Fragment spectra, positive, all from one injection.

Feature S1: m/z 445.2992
peakList = [(129.1008, 25, "C6H13N2O+"), (155.0816, 38, "C7H11N2O2+"), (173.0924, 23, "C7H13N2O3+"), (173.1340, 30, "C13H17+"), (185.1598, 34), (199.1797, 100, "C11H23N2O+"), (200.0983, 23), (200.1816, 22), (213.1586, 19, "C11H21N2O2+"), (214.1183, 39, "C9H16N3O3+"), (219.1330, 58, "C9H19N2O4+"), (227.1751, 76, "C12H23N2O2+"), (228.1735, 24), (229.1513, 23)]
Interpretation: Ion C21H41N4O6+, likely [M+H]+ of C21H40N4O6; structure open. A better scan would help confirm this. Estimated probability 0.90. It comes off at 3.4 min.

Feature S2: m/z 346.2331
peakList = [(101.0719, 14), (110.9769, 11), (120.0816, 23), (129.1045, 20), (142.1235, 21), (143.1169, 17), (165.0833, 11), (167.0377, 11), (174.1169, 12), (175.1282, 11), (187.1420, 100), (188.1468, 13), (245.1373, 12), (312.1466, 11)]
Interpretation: Best ion formula, uncertain: C21H32NO3+. A better scan would help confirm this. Much of the strong signal is not assigned to this ion. It comes off at 3.5 min.

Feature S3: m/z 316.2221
peakList = [(110.0676, 17), (157.1324, 100, "C8H17N2O+"), (158.1357, 15), (162.0834, 10), (162.9855, 11), (185.1286, 11, "C9H17N2O2+"), (235.0813, 10), (244.8728, 10), (245.1888, 13), (255.0895, 12), (269.1311, 10), (271.1709, 15), (298.1094, 11), (314.1727, 11)]
Interpretation: Ion C15H30N3O4+, likely [M+H]+ of C15H29N3O4; structure open. A better scan would help confirm this. Estimated probability 0.73. It comes off at 3.5 min.
Ranked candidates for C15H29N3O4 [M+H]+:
Ala-Ile-Ile, CCC(C)C(NC(=O)C(NC(=O)C(C)N)C(C)CC)C(=O)O (0.10)
Leu-Ala-Leu, CC(C)CC(N)C(=O)NC(C)C(=O)NC(CC(C)C)C(=O)O (0.09)
Ala-Leu-Leu, CC(C)CC(NC(=O)C(CC(C)C)NC(=O)C(C)N)C(=O)O (0.09)
Ala-Leu-Ile, CCC(C)C(NC(=O)C(CC(C)C)NC(=O)C(C)N)C(=O)O (0.07)
Ala-Ile-Leu, CCC(C)C(NC(=O)C(C)N)C(=O)NC(CC(C)C)C(=O)O (0.05)
none of these (0.60)

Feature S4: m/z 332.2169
peakList = [(120.0832, 11), (128.1085, 6, "C7H14NO+"), (132.0853, 5), (144.1051, 5), (155.1196, 5, "C8H15N2O+"), (167.0890, 5), (173.1284, 100, "C8H17N2O2+"), (174.1331, 19), (200.0972, 6), (201.1216, 18, "C9H17N2O3+"), (210.1124, 6), (235.1239, 5), (245.1844, 11, "C12H25N2O3+ loss of C3H5NO2"), (269.1353, 5)]
Interpretation: Ion C15H30N3O5+, likely [M+H]+ of C15H29N3O5; structure open. A better scan would help confirm this. Estimated probability 0.93. It comes off at 3.5 min.

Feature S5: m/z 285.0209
peakList = [(92.0509, 19, "C6H6N+ from *c1ccc(N)cc1"), (108.0459, 96, "C6H6NO+"), (109.0489, 11), (120.0809, 6, "C8H10N+"), (130.0175, 19, "C4H5ClN3+ from *Nc1ccc(Cl)nn1"), (132.0127, 7, "C4H6NO2S+"), (156.0116, 100, "C6H6NO2S+ from *S(=O)(=O)c1ccc(N)cc1"), (157.0150, 9), (184.0784, 5), (191.9604, 4), (193.0799, 4), (201.0524, 4), (219.0455, 6), (243.0891, 5)]
Interpretation: [M+H]+ of C10H9ClN4O2S, probably Sulfachloropyridazine, Nc1ccc(S(=O)(=O)Nc2ccc(Cl)nn2)cc1. Likely class: Benzene and substituted derivatives. Estimated probability 0.81. It comes off at 3.6 min.
Ranked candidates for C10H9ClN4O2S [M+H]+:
Sulfachloropyridazine, Nc1ccc(S(=O)(=O)Nc2ccc(Cl)nn2)cc1 (0.81)
Sulfaclozine, Nc1ccc(S(=O)(=O)Nc2cncc(Cl)n2)cc1 (0.06)
none of these (0.13)

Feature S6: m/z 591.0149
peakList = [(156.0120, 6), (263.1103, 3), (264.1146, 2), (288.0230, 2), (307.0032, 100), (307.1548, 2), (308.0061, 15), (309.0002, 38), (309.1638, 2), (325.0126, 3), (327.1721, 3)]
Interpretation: Composition C20H18Cl2N8NaO4S2+; not identified further. It comes off at 3.6 min.

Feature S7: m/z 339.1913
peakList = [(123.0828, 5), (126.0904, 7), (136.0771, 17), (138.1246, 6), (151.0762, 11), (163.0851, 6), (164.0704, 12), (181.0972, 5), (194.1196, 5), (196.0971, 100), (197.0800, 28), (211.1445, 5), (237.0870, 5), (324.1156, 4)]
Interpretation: Candidate ion formulas, none certain: C17H27N2O5+ (86% of fragment height). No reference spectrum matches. It comes off at 3.7 min.

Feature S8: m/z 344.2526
peakList = [(95.0569, 12), (97.9723, 13), (104.0608, 12), (128.1089, 13, "C7H14NO+"), (132.1073, 24), (146.0590, 18, "C9H8NO+"), (185.1642, 100, "C10H21N2O+"), (187.1479, 14, "C14H19+"), (213.1604, 12, "C11H21N2O2+"), (229.1576, 39, "C16H21O+"), (231.1716, 14, "C11H23N2O3+"), (241.1156, 13), (247.0959, 12), (266.0890, 13)]
Interpretation: Tentatively Val-Leu-Ile, CCC(C)C(NC(=O)C(CC(C)C)NC(=O)C(N)C(C)C)C(=O)O or a related isomer (C17H33N3O4, [M+H]+). A better scan would help confirm this. Estimated probability 0.50. It comes off at 3.7 min.
Ranked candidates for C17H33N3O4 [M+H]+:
Val-Ile-Ile, CCC(C)C(NC(=O)C(NC(=O)C(N)C(C)C)C(C)CC)C(=O)O (0.05)
Val-Leu-Ile, CCC(C)C(NC(=O)C(CC(C)C)NC(=O)C(N)C(C)C)C(=O)O (0.04)
Val-Ile-Leu, CCC(C)C(NC(=O)C(N)C(C)C)C(=O)NC(CC(C)C)C(=O)O (0.04)
none of these (0.87)

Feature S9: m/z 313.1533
peakList = [(50.9622, 5), (103.0551, 22, "C8H7+"), (118.0679, 6), (120.0813, 100, "C8H10N+"), (121.0857, 10), (122.0843, 6), (130.0668, 4, "C9H8N+"), (135.9673, 4), (153.0839, 4), (166.0666, 4, "C12H8N+"), (169.0656, 5, "C12H9O+"), (182.9848, 5), (183.0359, 4), (313.1536, 5, "C18H21N2O3+ (precursor)")]
Interpretation: Tentatively Phe-Phe, NC(Cc1ccccc1)C(=O)NC(Cc1ccccc1)C(=O)O or a related isomer (C18H20N2O3, [M+H]+). Estimated probability 0.56. It comes off at 3.8 min.
Ranked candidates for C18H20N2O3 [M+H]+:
Phe-Phe, NC(Cc1ccccc1)C(=O)NC(Cc1ccccc1)C(=O)O (0.56)
none of these (0.44)

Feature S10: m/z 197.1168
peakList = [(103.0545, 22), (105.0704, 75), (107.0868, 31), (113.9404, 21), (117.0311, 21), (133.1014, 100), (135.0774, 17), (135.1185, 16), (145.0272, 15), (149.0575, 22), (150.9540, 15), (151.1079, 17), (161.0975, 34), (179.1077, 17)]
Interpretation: Tentatively Loliolide, CC1(C)CC(O)CC2(C)OC(=O)C=C12 (C11H16O3, [M+H]+). Much of the strong signal is not assigned to this ion. It comes off at 3.8 min.

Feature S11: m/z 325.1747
peakList = [(114.0231, 5), (119.0830, 5, "C4H11N2O2+"), (120.0793, 7, "C8H10N+"), (126.0923, 37, "C7H12NO+"), (136.0759, 100, "C8H10NO+"), (137.0605, 21, "C8H9O2+"), (137.0783, 9), (155.0848, 7, "C12H11+"), (164.0708, 94, "C9H10NO2+"), (165.0592, 17), (166.0568, 5), (182.0812, 31, "C9H12NO3+"), (199.1120, 5, "C14H15O+"), (200.0923, 9, "C9H14NO4+")]
Interpretation: Best ion formula, uncertain: C16H25N2O5+. This spectrum alone may not be enough to confirm it. Estimated probability 0.66. It comes off at 3.8 min.

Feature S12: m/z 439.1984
peakList = [(110.0718, 13, "C5H8N3+"), (120.0816, 20, "C8H10N+"), (129.1035, 17, "C6H13N2O+"), (136.0757, 100, "C8H10NO+"), (137.0805, 16), (146.0613, 19, "C9H8NO+"), (159.0902, 18, "C10H11N2+"), (175.1245, 15, "C11H15N2+"), (188.0710, 72, "C11H10NO2+"), (205.0976, 21, "C11H13N2O2+"), (207.1117, 20, "C11H15N2O2+"), (215.1456, 19, "C15H19O+"), (229.1527, 19, "C11H21N2O3+"), (316.1464, 24, "C20H18N3O+")]
Interpretation: Ion C23H27N4O5+, likely [M+H]+ of C23H26N4O5; structure open. A better scan would help confirm this. Estimated probability 0.75. It comes off at 3.9 min.
Ranked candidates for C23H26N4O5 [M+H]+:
CC(NC(=O)C(N)Cc1ccc(O)cc1)C(=O)NC(Cc1c[nH]c2ccccc12)C(=O)O (0.22)
CC(N)C(=O)NC(Cc1ccc(O)cc1)C(=O)NC(Cc1c[nH]c2ccccc12)C(=O)O (0.08)
none of these (0.70)

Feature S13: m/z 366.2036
peakList = [(120.0804, 89, "C8H10N+"), (129.1021, 7, "C6H13N2O+"), (133.0634, 8), (144.0802, 27, "C10H10N+"), (161.1004, 7), (162.0917, 42, "C10H12NO+"), (164.0735, 10), (171.1101, 8), (173.1297, 13, "C8H17N2O2+"), (188.9207, 9), (207.1124, 100, "C11H15N2O2+"), (209.0926, 10, "C10H13N2O3+"), (228.0907, 8), (279.1647, 7)]
Interpretation: Best ion formula, uncertain: C18H28N3O5+. A better scan would help confirm this. Estimated probability 0.73. It comes off at 3.9 min.
Ranked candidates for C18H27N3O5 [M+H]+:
Ser-Leu-Phe, CC(C)CC(NC(=O)C(N)CO)C(=O)NC(Cc1ccccc1)C(=O)O (0.14)
Leu-Ser-Phe, CC(C)CC(N)C(=O)NC(CO)C(=O)NC(Cc1ccccc1)C(=O)O (0.08)
Thr-Val-Phe, CC(C)C(NC(=O)C(N)C(C)O)C(=O)NC(Cc1ccccc1)C(=O)O (0.04)
Ser-Ile-Phe, CCC(C)C(NC(=O)C(N)CO)C(=O)NC(Cc1ccccc1)C(=O)O (0.03)
none of these (0.71)

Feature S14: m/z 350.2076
peakList = [(97.0320, 11), (120.0812, 100, "C8H10N+"), (121.0817, 17), (124.0889, 12), (141.1285, 11, "C9H17O+"), (161.1106, 11), (164.1142, 12), (174.8968, 11), (176.2004, 11), (191.1177, 30, "C11H15N2O+"), (261.1251, 11, "C14H17N2O3+ loss of C4H11NO"), (279.1707, 12, "C15H23N2O3+ loss of C3H5NO"), (300.1275, 11), (348.2186, 13)]
Interpretation: Ion C18H28N3O4+, likely [M+H]+ of C18H27N3O4; structure open. Estimated probability 0.77. It comes off at 3.9 min.
Ranked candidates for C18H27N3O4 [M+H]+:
Phe-Ala-Ile, CCC(C)C(NC(=O)C(C)NC(=O)C(N)Cc1ccccc1)C(=O)O (0.21)
Ala-Phe-Leu, CC(C)CC(NC(=O)C(Cc1ccccc1)NC(=O)C(C)N)C(=O)O (0.07)
none of these (0.72)

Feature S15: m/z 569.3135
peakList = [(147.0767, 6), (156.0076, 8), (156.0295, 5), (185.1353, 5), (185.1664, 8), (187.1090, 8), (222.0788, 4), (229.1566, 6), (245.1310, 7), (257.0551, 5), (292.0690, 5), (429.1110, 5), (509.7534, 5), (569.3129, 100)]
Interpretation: Best ion formula, uncertain: C24H50NaO13+. This ion alone may not settle the call. It comes off at 4.0 min.

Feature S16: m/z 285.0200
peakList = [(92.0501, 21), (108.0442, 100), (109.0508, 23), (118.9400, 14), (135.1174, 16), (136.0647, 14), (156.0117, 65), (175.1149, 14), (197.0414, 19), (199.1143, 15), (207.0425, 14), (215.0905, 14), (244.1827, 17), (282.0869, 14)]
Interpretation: Tentatively Sulfachloropyridazine, Nc1ccc(S(=O)(=O)Nc2ccc(Cl)nn2)cc1 or a related isomer (C10H9ClN4O2S, [M+H]+). It comes off at 4.0 min.

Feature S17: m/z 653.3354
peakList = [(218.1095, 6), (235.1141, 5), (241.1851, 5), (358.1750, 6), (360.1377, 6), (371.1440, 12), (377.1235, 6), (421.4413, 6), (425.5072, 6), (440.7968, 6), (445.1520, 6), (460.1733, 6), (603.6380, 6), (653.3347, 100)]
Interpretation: Best ion formula, uncertain: C28H54NaO15+. This ion alone may not settle the call. It comes off at 4.1 min.

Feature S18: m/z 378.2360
peakList = [(120.0814, 100, "C8H10N+"), (121.0852, 20), (132.1035, 8, "C6H14NO2+"), (136.0748, 9, "C8H10NO+"), (217.1400, 17), (219.1483, 13, "C13H19N2O+"), (221.1298, 8, "C12H17N2O2+"), (229.1534, 8, "C11H21N2O3+"), (233.1628, 12), (247.1433, 11, "C14H19N2O2+"), (251.0834, 9), (263.1355, 14), (279.2195, 8), (331.2132, 12)]
Interpretation: Best ion formula, uncertain: C20H32N3O4+. Estimated probability 0.58. It comes off at 4.2 min.
Ranked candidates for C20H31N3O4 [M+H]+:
Phe-Val-Ile, CCC(C)C(NC(=O)C(NC(=O)C(N)Cc1ccccc1)C(C)C)C(=O)O (0.22)
Phe-Ile-Val, CCC(C)C(NC(=O)C(N)Cc1ccccc1)C(=O)NC(C(=O)O)C(C)C (0.07)
none of these (0.71)

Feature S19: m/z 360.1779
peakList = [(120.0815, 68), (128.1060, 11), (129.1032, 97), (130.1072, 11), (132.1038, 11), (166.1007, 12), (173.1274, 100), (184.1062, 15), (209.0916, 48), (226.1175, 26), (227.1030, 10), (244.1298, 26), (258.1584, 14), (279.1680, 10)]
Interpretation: Fragments with one fitting formula: 132.1038 C6H14NO2+. No formula scored well. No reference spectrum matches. It comes off at 4.2 min.

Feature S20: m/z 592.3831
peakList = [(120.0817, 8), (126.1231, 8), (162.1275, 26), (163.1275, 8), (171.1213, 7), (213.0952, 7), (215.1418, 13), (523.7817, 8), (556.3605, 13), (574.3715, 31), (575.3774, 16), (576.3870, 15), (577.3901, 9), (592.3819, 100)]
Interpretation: Losses from the precursor: H2O to 574.3715, 2 H2O to 556.3605. No formula scored well. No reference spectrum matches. It comes off at 4.5 min.

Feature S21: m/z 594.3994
peakList = [(112.1176, 3), (120.0823, 4, "C8H10N+"), (136.0742, 6, "C8H10NO+"), (140.1059, 11, "C8H14NO+"), (162.1264, 13, "C11H16N+"), (163.1278, 3), (169.1332, 3), (263.1377, 3), (295.1638, 3), (558.3788, 11, "C33H52NO6+ loss of 2 H2O"), (576.3873, 22, "C33H54NO7+ loss of H2O"), (577.3926, 10), (592.3876, 7), (594.3987, 100, "C33H56NO8+ (precursor)")]
Interpretation: Best ion formula, uncertain: C33H56NO8+. Estimated probability 0.57. It comes off at 4.6 min.

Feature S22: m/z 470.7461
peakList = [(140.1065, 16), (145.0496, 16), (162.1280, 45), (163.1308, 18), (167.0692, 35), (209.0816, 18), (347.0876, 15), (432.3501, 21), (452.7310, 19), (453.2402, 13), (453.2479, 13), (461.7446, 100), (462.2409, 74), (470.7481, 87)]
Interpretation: No formula scored well. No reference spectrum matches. It comes off at 4.6 min.

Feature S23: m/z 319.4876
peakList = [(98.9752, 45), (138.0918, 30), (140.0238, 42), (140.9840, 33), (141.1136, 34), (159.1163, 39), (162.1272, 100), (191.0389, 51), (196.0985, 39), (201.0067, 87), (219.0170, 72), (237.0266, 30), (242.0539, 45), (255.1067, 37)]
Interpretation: No formula scored well. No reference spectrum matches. It comes off at 4.7 min.

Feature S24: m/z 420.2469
peakList = [(108.0820, 20, "C7H10N+"), (126.0921, 16, "C7H12NO+"), (148.0939, 17), (168.1025, 64, "C9H14NO2+"), (194.1034, 55, "C7H16NO5+"), (249.1595, 100, "C14H21N2O2+"), (277.1558, 41), (294.1561, 22), (295.1632, 91, "C15H23N2O4+"), (296.1682, 25), (303.1718, 19, "C17H23N2O3+"), (374.2431, 21, "C21H32N3O3+ loss of CH2O2"), (402.2411, 21, "C22H32N3O4+ loss of H2O"), (420.2471, 80, "C22H34N3O5+ (precursor)")]
Interpretation: Best ion formula, uncertain: C22H34N3O5+. Estimated probability 0.75. It comes off at 4.7 min.

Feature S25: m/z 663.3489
peakList = [(129.0998, 17), (136.0748, 25, "C8H10NO+"), (171.1487, 14, "C9H19N2O+"), (207.1098, 15, "C6H15N4O4+"), (261.1226, 12), (297.1148, 14), (302.1505, 100), (302.1896, 16), (303.1526, 23), (383.1476, 14), (427.2434, 15), (465.2077, 27), (515.8118, 13), (565.7110, 13)]
Interpretation: Best ion formula, uncertain: C35H47N6O7+. Estimated probability 0.56. It comes off at 4.7 min.
Ranked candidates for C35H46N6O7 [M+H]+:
Tynorphin, CC(C)C(N)C(=O)NC(C(=O)NC(Cc1ccc(O)cc1)C(=O)N1CCCC1C(=O)NC(Cc1c[nH]c2ccccc12)C(=O)O)C(C)C (0.32)
CC(C)C(NC(=O)C(N)Cc1ccc(O)cc1)C(=O)NC(C(=O)N1CCCC1C(=O)NC(Cc1c[nH]c2ccccc12)C(=O)O)C(C)C (0.08)
none of these (0.60)

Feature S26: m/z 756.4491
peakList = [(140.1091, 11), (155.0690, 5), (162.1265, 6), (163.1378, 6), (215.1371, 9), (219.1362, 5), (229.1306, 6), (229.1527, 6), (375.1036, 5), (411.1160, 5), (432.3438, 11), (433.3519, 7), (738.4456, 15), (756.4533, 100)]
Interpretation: Losses from the precursor: H2O to 738.4456, C12H20O10 to 432.3438. No formula scored well. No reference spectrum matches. It comes off at 4.8 min.

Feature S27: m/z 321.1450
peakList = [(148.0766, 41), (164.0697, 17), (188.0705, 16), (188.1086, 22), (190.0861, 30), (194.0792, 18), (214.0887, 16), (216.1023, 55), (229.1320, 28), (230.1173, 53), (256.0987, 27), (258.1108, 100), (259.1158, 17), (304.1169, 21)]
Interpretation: Losses from the precursor: NH3 to 304.1169. Candidate ion formulas, none certain: C16H21N2O5+ (88% of fragment height). If right, neutral C16H20N2O5, [M+H]+. If C16H21N2O5+: fragment formulas: 304.1169 C16H18NO5+, 258.1108 C15H16NO3+, 256.0987 C15H14NO3+, 230.1173 C14H16NO2+, 229.1320 C14H17N2O+, 216.1023 C13H14NO2+, 214.0887 C13H12NO2+, 194.0792 C10H12NO3+, 190.0861 C11H12NO2+, 188.1086 C12H14NO+, 188.0705 C11H10NO2+, 164.0697 C9H10NO2+, 148.0766 C9H10NO+. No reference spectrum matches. It comes off at 4.9 min.

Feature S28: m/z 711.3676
peakList = [(120.0612, 22), (120.0795, 47, "C8H10N+"), (217.1179, 100), (233.1657, 68, "C14H21N2O+"), (235.1088, 25, "C12H15N2O3+"), (261.1560, 26, "C10H21N4O4+"), (262.1599, 24, "C19H20N+"), (330.1762, 37), (348.1985, 61), (349.2028, 46), (364.1841, 23), (377.1045, 25), (477.2543, 36), (677.8741, 26)]
Interpretation: Ion C36H51N6O9+, likely [M+H]+ of C36H50N6O9; structure open. A better scan would help confirm this. Estimated probability 0.84. It comes off at 4.9 min.

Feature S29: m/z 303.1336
peakList = [(158.0972, 25, "C11H12N+"), (162.0562, 67, "C9H8NO2+"), (172.1131, 24, "C12H14N+"), (180.1026, 23, "C10H14NO2+"), (186.0908, 28, "C12H12NO+"), (199.0867, 24, "C12H11N2O+"), (199.1106, 22, "C14H15O+"), (200.1063, 63, "C13H14NO+"), (214.0830, 28), (228.1013, 30, "C14H14NO2+ loss of C2H5NO2"), (256.0963, 100, "C15H14NO3+ loss of CH5NO"), (257.1287, 30, "C15H17N2O2+ loss of CH2O2"), (258.1097, 23, "C15H16NO3+ loss of CH3NO"), (285.1187, 26)]
Interpretation: Best ion formula, uncertain: C16H19N2O4+. Estimated probability 0.66. It comes off at 5.0 min.

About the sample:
Species: Homo sapiens
MS platform: maXis
Study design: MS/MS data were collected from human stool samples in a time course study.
Method: maXis instrument, MS/MS
Material: stool
Data set: Human Stool Study from Human Stool
Tags: Human, Time Course, Stool
MassIVE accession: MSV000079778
